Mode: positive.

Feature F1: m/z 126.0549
126.0551 (100, C6H8NO2+ (precursor)), 109.9597 (11), 108.0444 (28, C6H6NO+ loss of H2O), 81.0336 (22, C5H5O+ loss of CH3NO), 80.0492 (14, C5H6N+ loss of CH2O2), 68.0648 (10)
What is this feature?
Likely formula C6H7NO2 ([M+H]+, ion C6H8NO2+). (p = 0.73). RT = 1594 s CE 53.

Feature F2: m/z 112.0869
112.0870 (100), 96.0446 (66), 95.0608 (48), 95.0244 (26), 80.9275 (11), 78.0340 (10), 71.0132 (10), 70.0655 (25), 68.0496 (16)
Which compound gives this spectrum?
Likely formula C5H9N3 ([M+H]+, ion C5H10N3+). RT = 1639 s CE 53.

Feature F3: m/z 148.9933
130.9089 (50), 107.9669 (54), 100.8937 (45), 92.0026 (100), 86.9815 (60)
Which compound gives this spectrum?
Reads as inorganic or metal-containing ion. (p = 0.65). RT = 1690 s CE 53.

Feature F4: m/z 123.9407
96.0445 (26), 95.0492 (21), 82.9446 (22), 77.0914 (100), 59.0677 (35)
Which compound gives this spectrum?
Unknown. The spectrum may be mixed. RT = 1838 s CE 53.

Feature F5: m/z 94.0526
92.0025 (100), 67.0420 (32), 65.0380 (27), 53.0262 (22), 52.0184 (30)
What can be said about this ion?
Mass differences fit HCN to 67.0420. Small ions: 52.0184 C3H2N+. RT = 1873 s CE 53.

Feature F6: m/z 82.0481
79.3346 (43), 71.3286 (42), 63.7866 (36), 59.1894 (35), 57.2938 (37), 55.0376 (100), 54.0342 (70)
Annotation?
The ion is C4H5N2+. What was isolated is the M+1 isotope of that ion. RT = 1980 s CE 53.

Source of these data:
Organism or sample type: Mus musculus
MS platform: Thermo Q Exactive Orbitrap
This injection: material: duodenum intestinal content; chromatography: HILIC; Merck SeQuant ZIC-HILIC (150 x 2.1 mm, 5 µm)
Study: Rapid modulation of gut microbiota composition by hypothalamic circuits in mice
